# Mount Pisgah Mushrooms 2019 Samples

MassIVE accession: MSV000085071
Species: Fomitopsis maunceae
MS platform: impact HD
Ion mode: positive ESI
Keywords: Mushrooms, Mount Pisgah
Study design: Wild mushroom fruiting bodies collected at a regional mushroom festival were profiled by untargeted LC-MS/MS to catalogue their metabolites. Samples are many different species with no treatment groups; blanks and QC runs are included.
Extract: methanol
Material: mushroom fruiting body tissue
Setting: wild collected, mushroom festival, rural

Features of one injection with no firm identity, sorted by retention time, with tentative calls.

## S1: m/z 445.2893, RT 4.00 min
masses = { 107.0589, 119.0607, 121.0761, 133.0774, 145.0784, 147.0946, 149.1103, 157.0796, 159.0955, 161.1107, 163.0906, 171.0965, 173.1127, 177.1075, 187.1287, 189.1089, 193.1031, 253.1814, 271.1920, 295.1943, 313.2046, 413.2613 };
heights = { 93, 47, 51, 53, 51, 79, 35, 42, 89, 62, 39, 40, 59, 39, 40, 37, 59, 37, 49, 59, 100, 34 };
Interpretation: Mass differences fit CH4O to 413.2613. Low-mass fragments fit 121.0761 C7H9N2+, 119.0607 C7H7N2+. Formula: undetermined. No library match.

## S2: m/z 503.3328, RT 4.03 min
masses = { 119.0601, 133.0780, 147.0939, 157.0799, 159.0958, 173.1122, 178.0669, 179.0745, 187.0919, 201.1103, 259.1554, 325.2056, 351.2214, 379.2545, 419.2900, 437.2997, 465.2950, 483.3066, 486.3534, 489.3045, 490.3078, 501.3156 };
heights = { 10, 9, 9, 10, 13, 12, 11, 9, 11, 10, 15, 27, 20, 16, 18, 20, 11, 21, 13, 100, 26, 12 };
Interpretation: Low-mass fragments fit 119.0601 C7H7N2+. Formula: undetermined. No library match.

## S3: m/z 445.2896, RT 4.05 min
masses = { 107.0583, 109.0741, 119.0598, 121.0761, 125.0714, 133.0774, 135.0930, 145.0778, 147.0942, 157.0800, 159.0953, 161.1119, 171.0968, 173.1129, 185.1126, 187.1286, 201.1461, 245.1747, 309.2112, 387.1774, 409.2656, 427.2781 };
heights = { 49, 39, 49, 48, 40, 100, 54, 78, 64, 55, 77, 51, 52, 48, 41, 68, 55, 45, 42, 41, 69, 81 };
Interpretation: Mass differences fit H2O to 427.2781. Low-mass fragments fit 125.0714 C6H9N2O+, 121.0761 C7H9N2+, 119.0598 C7H7N2+. Formula: undetermined. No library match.

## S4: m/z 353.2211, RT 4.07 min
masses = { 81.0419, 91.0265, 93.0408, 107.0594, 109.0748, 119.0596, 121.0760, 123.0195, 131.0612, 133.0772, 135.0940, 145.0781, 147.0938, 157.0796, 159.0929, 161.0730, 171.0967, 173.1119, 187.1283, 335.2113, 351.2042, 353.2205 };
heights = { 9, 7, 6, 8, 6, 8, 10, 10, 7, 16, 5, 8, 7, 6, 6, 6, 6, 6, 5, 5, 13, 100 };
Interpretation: Best ion formula, uncertain: C20H30N2NaO2+. This scan alone may not settle the call.

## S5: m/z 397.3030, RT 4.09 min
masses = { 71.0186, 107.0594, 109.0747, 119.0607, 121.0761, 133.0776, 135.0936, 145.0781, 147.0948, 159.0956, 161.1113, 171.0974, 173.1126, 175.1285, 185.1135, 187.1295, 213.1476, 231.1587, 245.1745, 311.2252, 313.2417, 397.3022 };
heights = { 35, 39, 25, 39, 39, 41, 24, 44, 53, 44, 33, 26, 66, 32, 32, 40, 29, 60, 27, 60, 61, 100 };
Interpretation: Low-mass fragments fit 121.0761 C7H9N2+, 119.0607 C7H7N2+. Formula: undetermined. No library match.

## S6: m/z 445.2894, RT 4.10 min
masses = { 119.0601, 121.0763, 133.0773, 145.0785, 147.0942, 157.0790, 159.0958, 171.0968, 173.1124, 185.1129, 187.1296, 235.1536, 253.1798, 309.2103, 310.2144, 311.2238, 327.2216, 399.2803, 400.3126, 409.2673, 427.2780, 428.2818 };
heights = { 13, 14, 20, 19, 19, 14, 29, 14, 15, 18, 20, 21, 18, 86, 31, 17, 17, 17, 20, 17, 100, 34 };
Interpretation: Best ion formula, uncertain: C26H41N2O2S+.

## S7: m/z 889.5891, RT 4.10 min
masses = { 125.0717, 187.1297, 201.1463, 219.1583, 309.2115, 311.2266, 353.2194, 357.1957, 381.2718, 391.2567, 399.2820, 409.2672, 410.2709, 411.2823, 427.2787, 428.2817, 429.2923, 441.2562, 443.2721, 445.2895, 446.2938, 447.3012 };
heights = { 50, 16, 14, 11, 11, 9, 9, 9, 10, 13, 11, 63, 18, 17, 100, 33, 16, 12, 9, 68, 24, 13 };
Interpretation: Low-mass fragments fit 125.0717 C6H9N2O+. Formula: undetermined. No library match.

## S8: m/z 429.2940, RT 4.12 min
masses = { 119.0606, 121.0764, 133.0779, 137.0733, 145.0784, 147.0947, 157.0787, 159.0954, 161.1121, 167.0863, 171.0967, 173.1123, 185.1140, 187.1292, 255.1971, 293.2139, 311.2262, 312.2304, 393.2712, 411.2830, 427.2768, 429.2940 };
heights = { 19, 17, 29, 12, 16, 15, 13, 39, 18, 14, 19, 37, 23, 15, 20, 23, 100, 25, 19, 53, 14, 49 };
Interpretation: Mass differences fit H2O to 411.2830, 2 H2O to 393.2712. Low-mass fragments fit 167.0863 C13H11+, 121.0764 C7H9N2+, 119.0606 C7H7N2+. Formula: undetermined. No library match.
